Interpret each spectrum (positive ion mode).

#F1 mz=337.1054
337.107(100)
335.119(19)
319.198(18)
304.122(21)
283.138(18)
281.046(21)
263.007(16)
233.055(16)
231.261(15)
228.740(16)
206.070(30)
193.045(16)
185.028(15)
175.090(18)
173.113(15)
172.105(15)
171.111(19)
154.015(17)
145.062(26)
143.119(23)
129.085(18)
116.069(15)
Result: Best ion formula, uncertain: C20H17O5+. This scan alone may not settle the call. Some main peaks are unassigned, so the spectrum may be mixed. tR 3.7 min.

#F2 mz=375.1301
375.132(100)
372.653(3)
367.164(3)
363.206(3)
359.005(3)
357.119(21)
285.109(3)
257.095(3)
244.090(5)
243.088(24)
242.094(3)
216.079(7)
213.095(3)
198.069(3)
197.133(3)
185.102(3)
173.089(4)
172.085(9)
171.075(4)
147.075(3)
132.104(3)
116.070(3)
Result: C17H19N4O6+; most likely C17H18N4O6 as [M+H]+. No structure assigned. Class: Pteridines and derivatives. (p = 0.80). tR 3.7 min.
Structure candidates for C17H18N4O6 [M+H]+, most likely first: 0.19 Vitamin B2 aldehyde, Cc1cc2nc3c(=O)[nH]c(=O)nc-3n(CC(O)C(O)C(O)C=O)c2cc1C; 0.08 1-(a-ribofuranosyl)-lumichrome, Cc1cc2nc3c(=O)[nH]c(=O)n(C4OC(CO)C(O)C4O)c3nc2cc1C; 0.07 Cc1cc2nc3c(=O)[nH]c(=O)nc-3n(CC(O)C(O)C(=O)CO)c2cc1C; 0.66 none of these
Peaks: 116.070 C5H10NO2+; 197.133 C15H17+; 198.069 C13H10O2+•; 242.094 C13H12N3O2+; 243.088 C12H11N4O2+; 357.119 C17H17N4O5+ (loss of H2O); 375.132 C17H19N4O6+ (precursor)

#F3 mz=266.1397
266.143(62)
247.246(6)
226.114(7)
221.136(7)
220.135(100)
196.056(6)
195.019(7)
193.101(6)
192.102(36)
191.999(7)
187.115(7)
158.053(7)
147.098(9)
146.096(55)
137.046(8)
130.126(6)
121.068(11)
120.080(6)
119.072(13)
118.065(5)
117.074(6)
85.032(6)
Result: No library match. Tentative formulas, best first: C14H20NO4+, score 0.93. Top candidate: [M+H]+ of C14H19NO4. Under C14H20NO4+: main product ions: 220.135 C13H18NO2+, 192.102 C11H14NO2+, 146.096 C10H12N+, 120.080 C8H10N+, 118.065 C8H8N+. Losses from the precursor: CH2O2 to 220.135. tR 3.7 min.

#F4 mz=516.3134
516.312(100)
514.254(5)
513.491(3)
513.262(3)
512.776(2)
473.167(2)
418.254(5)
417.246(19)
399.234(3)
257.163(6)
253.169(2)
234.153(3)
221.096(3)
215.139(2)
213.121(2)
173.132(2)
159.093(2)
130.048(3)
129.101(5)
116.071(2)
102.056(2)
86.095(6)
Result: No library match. Formula: undetermined. Small ions: 116.071 C5H10NO2+, 102.056 C4H8NO2+. tR 3.8 min.

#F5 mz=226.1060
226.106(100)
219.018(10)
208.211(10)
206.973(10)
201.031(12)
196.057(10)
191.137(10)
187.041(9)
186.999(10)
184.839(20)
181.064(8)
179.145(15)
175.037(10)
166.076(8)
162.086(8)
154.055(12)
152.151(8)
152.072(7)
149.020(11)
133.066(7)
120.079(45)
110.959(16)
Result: Best ion formula, uncertain: C11H16NO4+. This ion alone may not settle the call. tR 3.8 min.

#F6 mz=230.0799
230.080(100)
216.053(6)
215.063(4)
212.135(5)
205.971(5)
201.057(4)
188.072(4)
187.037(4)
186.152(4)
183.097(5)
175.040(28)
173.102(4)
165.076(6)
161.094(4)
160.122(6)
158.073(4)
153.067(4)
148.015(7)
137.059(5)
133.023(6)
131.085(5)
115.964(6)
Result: Ion formula C11H13NNaO3+; adduct and structure open. This ion alone may not settle the call. tR 3.8 min.

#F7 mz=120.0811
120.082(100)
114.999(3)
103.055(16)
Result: Best ion formula, uncertain: C8H10N+. Possibly formed in the source. (p = 0.85). tR 3.8 min.
Peaks: 103.055 C8H7+ (loss of NH3); 120.082 C8H10N+ (precursor)

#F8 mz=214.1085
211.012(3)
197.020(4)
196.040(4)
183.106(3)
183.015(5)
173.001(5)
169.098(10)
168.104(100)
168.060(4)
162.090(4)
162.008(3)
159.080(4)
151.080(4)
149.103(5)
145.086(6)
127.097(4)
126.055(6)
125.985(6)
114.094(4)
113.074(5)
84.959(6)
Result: Ion formula C10H16NO4+; adduct and structure open. tR 3.8 min.

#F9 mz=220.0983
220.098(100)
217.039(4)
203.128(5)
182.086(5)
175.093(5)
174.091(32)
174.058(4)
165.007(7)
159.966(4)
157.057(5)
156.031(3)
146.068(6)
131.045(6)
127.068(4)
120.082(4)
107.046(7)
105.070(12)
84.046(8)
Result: Best ion formula, uncertain: C12H14NO3+. tR 3.9 min.

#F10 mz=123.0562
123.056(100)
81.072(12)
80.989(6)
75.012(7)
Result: Best ion formula, uncertain: C6H7N2O+. This scan alone may not settle the call. tR 4.0 min.

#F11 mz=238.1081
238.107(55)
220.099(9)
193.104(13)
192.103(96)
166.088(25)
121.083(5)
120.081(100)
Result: Tentatively N-lactoyl-phenylalanine, CC(O)C(=O)NC(Cc1ccccc1)C(=O)O (C12H15NO4, [M+H]+). Class: Carboxylic acids and derivatives. (p = 0.61). tR 4.0 min.
Structure candidates for C12H15NO4 [M+H]+, most likely first: 0.61 N-lactoyl-phenylalanine, CC(O)C(=O)NC(Cc1ccccc1)C(=O)O; 0.07 3-hydroxypropionyl phenylalanine, O=C(CCO)NC(Cc1ccccc1)C(=O)O; 0.32 none of these
Peaks: 120.081 C8H10N+; 166.088 C9H12NO2+ (loss of C3H4O2); 192.103 C11H14NO2+ (loss of CH2O2); 220.099 C12H14NO3+ (loss of H2O); 238.107 C12H16NO4+ (precursor)

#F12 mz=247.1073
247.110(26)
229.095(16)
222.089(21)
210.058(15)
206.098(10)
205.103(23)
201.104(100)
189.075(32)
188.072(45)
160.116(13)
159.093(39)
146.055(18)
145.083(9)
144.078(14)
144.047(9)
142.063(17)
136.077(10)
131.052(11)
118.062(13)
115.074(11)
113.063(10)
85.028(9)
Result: Likely N-Acetyltryptophan, CC(=O)NC(Cc1c[nH]c2ccccc12)C(=O)O or a close isomer (C13H14N2O3, [M+H]+). Class: Carboxylic acids and derivatives. (p = 0.87). tR 4.0 min.
Structure candidates for C13H14N2O3 [M+H]+, most likely first: 0.35 N-Acetyltryptophan, CC(=O)NC(Cc1c[nH]c2ccccc12)C(=O)O; 0.65 none of these
Peaks: 85.028 C4H5O2+; 136.077 C8H10NO+; 159.093 C10H11N2+ (loss of C3H4O3); 188.072 C11H10NO2+ (loss of C2H5NO); 201.104 C12H13N2O+ (loss of CH2O2); 247.110 C13H15N2O3+ (precursor)

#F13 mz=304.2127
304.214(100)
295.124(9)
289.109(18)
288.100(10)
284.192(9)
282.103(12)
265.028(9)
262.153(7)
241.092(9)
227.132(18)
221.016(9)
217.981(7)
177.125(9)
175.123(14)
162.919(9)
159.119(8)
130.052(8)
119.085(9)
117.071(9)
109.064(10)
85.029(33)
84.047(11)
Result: Ion formula C15H30NO5+; adduct and structure open. This scan alone may not settle the call. tR 4.0 min.

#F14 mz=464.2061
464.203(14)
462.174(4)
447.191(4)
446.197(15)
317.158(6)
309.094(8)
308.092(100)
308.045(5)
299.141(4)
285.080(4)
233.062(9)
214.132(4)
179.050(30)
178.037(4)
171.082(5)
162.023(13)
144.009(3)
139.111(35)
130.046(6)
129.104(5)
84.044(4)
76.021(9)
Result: Likely 4-hydroxynonenal glutathione, CCCCCC(O)C(CC=O)SCC(NC(=O)CCC(N)C(=O)O)C(=O)NCC(=O)O or a close isomer (C19H33N3O8S, [M+H]+). Class: Carboxylic acids and derivatives. (p = 0.80). tR 4.1 min.
Structure candidates for C19H33N3O8S [M+H]+, most likely first: 0.30 GSHNA, CCCCCC1OC(O)CC1SCC(NC(=O)CCC(N)C(=O)O)C(=O)NCC(=O)O; 0.24 4-hydroxynonenal glutathione, CCCCCC(O)C(CC=O)SCC(NC(=O)CCC(N)C(=O)O)C(=O)NCC(=O)O; 0.46 none of these
Peaks: 76.021 C2H6NS+; 84.044 C4H6NO+; 139.111 C9H15O+; 162.023 C5H8NO3S+; 171.082 C12H11O+; 285.080 C13H17O5S+; 308.045 C10H14NO8S+; 308.092 C10H18N3O6S+; 446.197 C19H32N3O7S+ (loss of H2O); 464.203 C19H34N3O8S+ (precursor)

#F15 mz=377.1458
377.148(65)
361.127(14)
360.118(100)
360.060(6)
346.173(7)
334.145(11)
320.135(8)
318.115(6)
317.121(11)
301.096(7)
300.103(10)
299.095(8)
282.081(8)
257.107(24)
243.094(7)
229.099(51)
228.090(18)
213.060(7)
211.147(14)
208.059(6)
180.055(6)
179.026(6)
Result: Best ion formula, uncertain: C17H21N4O6+. This scan alone may not settle the call. (p = 0.80). tR 4.1 min.
Peaks: 180.055 C11H6N3+; 208.059 C5H10N3O6+; 228.090 C13H12N2O2+•; 229.099 C13H13N2O2+; 257.107 C15H15NO3+•; 360.118 C17H18N3O6+ (loss of NH3); 361.127 C17H19N3O6+•; 377.148 C17H21N4O6+ (precursor)

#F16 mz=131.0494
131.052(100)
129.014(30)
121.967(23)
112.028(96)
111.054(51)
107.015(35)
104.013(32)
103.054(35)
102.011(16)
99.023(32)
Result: Best ion formula, uncertain: C9H7O+. tR 4.2 min.

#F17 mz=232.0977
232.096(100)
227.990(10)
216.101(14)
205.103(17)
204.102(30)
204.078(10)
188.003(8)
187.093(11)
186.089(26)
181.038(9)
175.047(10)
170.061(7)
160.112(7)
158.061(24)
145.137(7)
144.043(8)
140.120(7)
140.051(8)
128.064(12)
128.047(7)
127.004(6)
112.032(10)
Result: C13H14NO3+; most likely C13H13NO3 as [M+H]+. No structure assigned. tR 4.2 min.

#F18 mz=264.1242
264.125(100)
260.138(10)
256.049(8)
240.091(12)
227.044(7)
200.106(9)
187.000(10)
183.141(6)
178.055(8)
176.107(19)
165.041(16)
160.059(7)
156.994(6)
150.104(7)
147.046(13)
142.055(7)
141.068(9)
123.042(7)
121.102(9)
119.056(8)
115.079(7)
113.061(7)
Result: Best ion formula, uncertain: C14H18NO4+. tR 4.3 min.

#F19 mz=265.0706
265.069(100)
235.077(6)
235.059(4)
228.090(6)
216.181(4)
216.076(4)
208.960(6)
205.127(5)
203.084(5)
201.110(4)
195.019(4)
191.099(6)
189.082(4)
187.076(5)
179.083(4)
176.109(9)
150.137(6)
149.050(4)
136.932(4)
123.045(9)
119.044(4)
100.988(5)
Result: Ion formula C12H10N4NaO2+; adduct and structure open. This ion alone may not settle the call. tR 4.3 min.

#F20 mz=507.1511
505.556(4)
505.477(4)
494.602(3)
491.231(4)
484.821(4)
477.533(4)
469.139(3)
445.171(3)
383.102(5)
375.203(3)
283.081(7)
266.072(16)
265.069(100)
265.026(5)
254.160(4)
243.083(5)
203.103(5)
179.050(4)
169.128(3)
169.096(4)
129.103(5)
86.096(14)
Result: [2M+Na]+ of C12H10N4O2, probably lumichrome, Cc1cc2nc3[nH]c(=O)[nH]c(=O)c3nc2cc1C. Class: Pteridines and derivatives. This ion alone may not settle the call. (p = 0.83). tR 4.3 min.
Peaks: 179.050 C13H7O+; 283.081 C12H12N4NaO3+

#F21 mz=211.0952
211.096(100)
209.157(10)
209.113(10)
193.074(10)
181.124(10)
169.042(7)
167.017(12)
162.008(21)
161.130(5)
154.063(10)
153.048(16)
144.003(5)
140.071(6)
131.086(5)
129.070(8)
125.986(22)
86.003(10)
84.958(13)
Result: Best ion formula, uncertain: C9H16NaO4+. This ion alone may not settle the call. tR 4.4 min.

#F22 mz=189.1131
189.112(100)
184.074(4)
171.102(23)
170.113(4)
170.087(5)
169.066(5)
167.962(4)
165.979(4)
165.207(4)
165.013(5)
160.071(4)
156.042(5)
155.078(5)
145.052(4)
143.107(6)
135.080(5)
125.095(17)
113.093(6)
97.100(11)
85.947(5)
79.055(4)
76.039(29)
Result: C9H17O4+; most likely C9H16O4 as [M+H]+. No structure assigned. tR 4.4 min.

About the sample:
Source: Mus musculus
Instrument: maXis
Material: liver
Project: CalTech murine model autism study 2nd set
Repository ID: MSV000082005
